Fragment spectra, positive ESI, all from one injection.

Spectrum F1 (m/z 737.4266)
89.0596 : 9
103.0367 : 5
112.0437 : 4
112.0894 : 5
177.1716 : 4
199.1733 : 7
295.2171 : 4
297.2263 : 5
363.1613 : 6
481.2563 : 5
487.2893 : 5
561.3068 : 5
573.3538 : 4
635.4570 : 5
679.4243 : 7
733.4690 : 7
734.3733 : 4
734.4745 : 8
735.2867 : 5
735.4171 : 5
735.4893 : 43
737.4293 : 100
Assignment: Tentative composition C34H66NaO15+. Another ion of the same compound would help confirm this. tR 5.7 min.

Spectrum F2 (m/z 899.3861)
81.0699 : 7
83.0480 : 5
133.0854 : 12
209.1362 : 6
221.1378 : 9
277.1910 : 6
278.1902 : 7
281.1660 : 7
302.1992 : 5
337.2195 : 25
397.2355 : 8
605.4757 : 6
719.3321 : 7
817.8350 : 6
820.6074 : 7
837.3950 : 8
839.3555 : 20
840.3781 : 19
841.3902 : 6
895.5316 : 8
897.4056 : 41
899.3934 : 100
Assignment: Small ions: 81.0699 C6H9+. tR 5.7 min.

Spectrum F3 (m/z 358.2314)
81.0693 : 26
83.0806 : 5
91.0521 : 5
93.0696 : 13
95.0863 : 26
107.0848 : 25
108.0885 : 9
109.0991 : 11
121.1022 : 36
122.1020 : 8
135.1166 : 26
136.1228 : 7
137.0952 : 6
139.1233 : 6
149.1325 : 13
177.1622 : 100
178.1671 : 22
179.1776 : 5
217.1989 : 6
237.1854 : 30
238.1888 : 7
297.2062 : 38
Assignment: Small ions: 149.1325 C11H17+, 135.1166 C10H15+, 107.0848 C8H11+, 93.0696 C7H9+, 81.0693 C6H9+. tR 5.7 min.

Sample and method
Organism or sample type: Homo sapiens
Instrument: maXis impact HD
Extract: 90% ethanol-water
Material: stool (fecal swab)
Method: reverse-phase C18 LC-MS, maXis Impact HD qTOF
Project: American Gut Phase 1 - Metabolomics
Accession: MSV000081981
